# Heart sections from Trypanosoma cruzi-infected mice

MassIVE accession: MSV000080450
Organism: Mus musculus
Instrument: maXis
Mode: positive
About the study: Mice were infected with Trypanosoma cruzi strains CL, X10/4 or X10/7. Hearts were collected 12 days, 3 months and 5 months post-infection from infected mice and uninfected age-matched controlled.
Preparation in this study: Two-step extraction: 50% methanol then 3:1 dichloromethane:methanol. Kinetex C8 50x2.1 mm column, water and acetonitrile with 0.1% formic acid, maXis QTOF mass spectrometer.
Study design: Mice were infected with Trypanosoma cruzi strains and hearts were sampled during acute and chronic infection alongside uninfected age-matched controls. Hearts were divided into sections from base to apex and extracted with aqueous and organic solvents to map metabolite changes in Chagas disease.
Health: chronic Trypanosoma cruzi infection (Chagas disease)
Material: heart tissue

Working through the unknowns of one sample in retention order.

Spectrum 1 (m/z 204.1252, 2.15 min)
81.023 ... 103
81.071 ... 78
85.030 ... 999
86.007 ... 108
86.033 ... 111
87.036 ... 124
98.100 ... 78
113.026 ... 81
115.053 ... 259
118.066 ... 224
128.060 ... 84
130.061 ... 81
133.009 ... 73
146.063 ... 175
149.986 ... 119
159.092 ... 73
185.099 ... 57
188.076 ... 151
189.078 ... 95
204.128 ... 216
Composition C9H18NO4+; not identified further. This scan alone may not settle the call. Confidence 0.94.
Peak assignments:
- m/z 81.071 C6H9+
- m/z 85.030 C4H5O2+
- m/z 118.066 C8H8N+ (CH10O4 lost)
- m/z 204.128 precursor

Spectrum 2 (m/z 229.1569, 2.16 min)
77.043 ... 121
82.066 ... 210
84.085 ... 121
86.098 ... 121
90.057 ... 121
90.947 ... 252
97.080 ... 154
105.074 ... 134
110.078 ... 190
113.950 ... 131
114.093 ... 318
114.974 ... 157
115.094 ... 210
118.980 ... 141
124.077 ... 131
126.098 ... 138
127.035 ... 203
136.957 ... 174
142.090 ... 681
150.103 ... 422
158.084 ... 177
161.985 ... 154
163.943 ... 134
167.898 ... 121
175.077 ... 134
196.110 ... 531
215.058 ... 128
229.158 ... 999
By mass alone: 142.090 C7H12NO2+, 90.057 C3H8NO2+, 86.098 C5H12N+. Commonly read as 86.098 (leucine or isoleucine immonium), though other structures fit. Tentative formulas, best first: C11H21N2O3+ (43% of fragment height).

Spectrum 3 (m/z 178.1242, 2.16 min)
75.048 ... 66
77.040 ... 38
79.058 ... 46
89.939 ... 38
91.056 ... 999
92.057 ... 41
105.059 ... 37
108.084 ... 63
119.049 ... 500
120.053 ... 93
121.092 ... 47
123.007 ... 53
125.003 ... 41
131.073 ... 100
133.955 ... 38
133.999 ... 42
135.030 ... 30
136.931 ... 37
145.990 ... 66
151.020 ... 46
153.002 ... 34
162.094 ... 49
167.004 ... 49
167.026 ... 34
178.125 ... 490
Likely formula C11H15NO ([M+H]+, ion C11H16NO+). This scan alone may not settle the call. Confidence 0.91.
Ranked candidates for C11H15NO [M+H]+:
- Phenmetrazine, CC1NCCOC1c1ccccc1, p=0.06
- 3-amino-1-(3-methylphenyl)butan-1-one, Cc1cccc(C(=O)CC(C)N)c1, p=0.04
- something else, p=0.90
Peak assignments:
- m/z 91.056 C7H7+ (C4H9NO lost)
- m/z 108.084 C7H10N+ (C4H6O lost)
- m/z 119.049 C8H7O+ (C3H9N lost)
- m/z 162.094 C10H12NO+ (CH4 lost)
- m/z 178.125 precursor

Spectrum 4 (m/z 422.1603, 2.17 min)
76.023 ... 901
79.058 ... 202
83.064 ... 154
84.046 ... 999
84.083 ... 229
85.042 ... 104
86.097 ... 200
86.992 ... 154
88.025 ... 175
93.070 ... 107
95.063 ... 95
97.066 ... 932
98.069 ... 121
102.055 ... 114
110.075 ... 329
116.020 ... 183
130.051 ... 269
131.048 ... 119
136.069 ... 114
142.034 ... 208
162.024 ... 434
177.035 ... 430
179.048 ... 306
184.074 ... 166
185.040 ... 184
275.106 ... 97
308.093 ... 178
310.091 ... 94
Likely formula C16H27N3O8S ([M+H]+, ion C16H28N3O8S+). Confidence 0.76.
Peak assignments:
- m/z 76.023 C2H6NS+
- m/z 84.046 C4H6NO+
- m/z 84.083 C5H10N+
- m/z 85.042 C3H5N2O+
- m/z 86.097 C5H12N+
- m/z 86.992 C3H3OS+
- m/z 93.070 C7H9+
- m/z 95.063 C5H7N2+
- m/z 97.066 C6H9O+
- m/z 102.055 C4H8NO2+
- m/z 130.051 C5H8NO3+
- m/z 131.048 C4H7N2O3+
- m/z 142.034 C6H8NOS+
- m/z 162.024 C5H8NO3S+
- m/z 179.048 C8H7N2O3+
- m/z 184.074 C7H10N3O3+
- m/z 310.091 C13H16N3O4S+

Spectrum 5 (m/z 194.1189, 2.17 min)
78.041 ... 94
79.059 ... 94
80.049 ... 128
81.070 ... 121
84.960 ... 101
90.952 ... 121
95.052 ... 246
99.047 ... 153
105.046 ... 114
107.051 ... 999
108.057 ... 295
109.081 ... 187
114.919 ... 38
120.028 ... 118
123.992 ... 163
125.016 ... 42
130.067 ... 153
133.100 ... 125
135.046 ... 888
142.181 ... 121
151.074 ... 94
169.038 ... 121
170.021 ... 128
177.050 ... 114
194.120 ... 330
Likely formula C11H15NO2 ([M+H]+, ion C11H16NO2+). Confidence 0.76.
Peak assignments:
- m/z 80.049 C5H6N+
- m/z 81.070 C6H9+
- m/z 107.051 C7H7O+ (C4H9NO lost)
- m/z 130.067 C9H8N+ (C2H8O2 lost)
- m/z 135.046 C8H7O2+ (C3H9N lost)
- m/z 194.120 precursor

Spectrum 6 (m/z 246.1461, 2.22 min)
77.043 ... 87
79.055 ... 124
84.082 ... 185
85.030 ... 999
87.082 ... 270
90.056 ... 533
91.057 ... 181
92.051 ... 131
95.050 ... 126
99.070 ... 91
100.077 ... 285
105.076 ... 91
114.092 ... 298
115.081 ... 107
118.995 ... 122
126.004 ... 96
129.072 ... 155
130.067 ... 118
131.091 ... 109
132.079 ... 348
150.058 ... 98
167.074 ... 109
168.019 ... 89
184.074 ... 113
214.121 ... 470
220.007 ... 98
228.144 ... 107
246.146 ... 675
Mass differences fit CH4O to 214.121. By mass alone: 90.056 C3H8NO2+, 84.082 C5H10N+. Commonly read as 84.082 (lysine or pipecolate immonium), though other structures fit. Tentative formulas, best first: C10H20N3O4+ (86% of fragment height).

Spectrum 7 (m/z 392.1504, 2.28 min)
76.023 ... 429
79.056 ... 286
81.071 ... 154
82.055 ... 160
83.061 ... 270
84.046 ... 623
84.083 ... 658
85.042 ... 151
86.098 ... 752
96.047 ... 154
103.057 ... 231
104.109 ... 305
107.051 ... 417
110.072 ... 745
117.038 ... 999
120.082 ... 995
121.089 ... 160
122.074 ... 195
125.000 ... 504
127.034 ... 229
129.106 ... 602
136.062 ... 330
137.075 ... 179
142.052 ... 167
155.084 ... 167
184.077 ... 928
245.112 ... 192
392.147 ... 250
By mass alone: 104.109 C5H14NO+, 96.047 C5H6NO+, 86.098 C5H12N+, 85.042 C3H5N2O+, 84.083 C5H10N+, 84.046 C4H6NO+, 81.071 C6H9+, 79.056 C6H7+. Commonly read as 104.109 (choline), 86.098 (leucine or isoleucine immonium), 84.083 (lysine or pipecolate immonium), though other structures fit.

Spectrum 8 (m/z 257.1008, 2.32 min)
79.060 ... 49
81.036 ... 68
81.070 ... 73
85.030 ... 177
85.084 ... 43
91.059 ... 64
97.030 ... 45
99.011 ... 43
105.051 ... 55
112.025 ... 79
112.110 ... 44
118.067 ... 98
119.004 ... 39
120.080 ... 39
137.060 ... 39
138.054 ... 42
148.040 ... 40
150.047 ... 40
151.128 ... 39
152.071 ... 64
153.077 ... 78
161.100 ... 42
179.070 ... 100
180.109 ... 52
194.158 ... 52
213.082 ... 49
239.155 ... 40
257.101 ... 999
Mass differences fit C6H8O6 to 81.070. By mass alone: 85.030 C4H5O2+.
